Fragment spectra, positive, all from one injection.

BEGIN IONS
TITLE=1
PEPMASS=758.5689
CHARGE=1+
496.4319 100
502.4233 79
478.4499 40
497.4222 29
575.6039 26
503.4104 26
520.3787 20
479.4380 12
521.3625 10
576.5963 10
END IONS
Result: Tentative composition C42H81NO8P+. This scan alone may not settle the call. Observed at 13.8 min.
Fragment ions: 521.3625 C27H54O7P+; 520.3787 C27H55NO6P+; 503.4104 C32H55O4+; 502.4233 C32H56NO3+; 497.4222 C30H57O5+

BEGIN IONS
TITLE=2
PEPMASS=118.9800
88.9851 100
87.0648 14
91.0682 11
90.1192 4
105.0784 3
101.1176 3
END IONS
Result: Reads as inorganic or metal-containing ion. This scan alone may not settle the call. Observed at 13.8 min.

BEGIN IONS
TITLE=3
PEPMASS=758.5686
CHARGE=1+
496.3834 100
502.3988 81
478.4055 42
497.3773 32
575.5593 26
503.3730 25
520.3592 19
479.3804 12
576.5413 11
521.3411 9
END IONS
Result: Tentative composition C42H81NO8P+. This scan alone may not settle the call. Observed at 13.7 min.
Fragment ions: 502.3988 C28H57NO4P+; 497.3773 C29H54O4P+

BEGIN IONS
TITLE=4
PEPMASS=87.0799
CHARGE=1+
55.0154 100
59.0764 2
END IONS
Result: Tentative composition C5H11O+. Much of the strong signal is not assigned to this ion. Observed at 13.8 min.

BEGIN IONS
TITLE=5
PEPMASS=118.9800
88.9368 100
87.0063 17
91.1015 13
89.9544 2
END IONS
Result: Reads as inorganic or metal-containing ion. This scan alone may not settle the call. Observed at 13.7 min.

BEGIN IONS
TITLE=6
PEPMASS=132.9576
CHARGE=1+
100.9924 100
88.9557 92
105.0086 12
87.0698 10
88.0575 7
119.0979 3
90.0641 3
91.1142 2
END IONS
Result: Reads as inorganic or metal-containing ion. This scan alone may not settle the call. Observed at 13.7 min.

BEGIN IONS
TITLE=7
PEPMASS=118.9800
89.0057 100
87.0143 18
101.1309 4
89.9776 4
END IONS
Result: Reads as inorganic or metal-containing ion. This scan alone may not settle the call. Observed at 13.8 min.

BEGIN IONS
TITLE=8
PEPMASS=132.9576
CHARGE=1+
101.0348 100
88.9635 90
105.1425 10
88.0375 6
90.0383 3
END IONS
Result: Reads as inorganic or metal-containing ion. This scan alone may not settle the call. Observed at 13.8 min.

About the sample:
Instrument: LTQ Orbitrap Velos (Thermo Scientific)
Study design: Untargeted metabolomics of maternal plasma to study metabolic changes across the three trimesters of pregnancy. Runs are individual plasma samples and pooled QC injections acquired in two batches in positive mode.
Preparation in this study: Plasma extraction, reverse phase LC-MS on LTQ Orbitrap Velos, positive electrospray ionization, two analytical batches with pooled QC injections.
Run type: pooled QC
Project: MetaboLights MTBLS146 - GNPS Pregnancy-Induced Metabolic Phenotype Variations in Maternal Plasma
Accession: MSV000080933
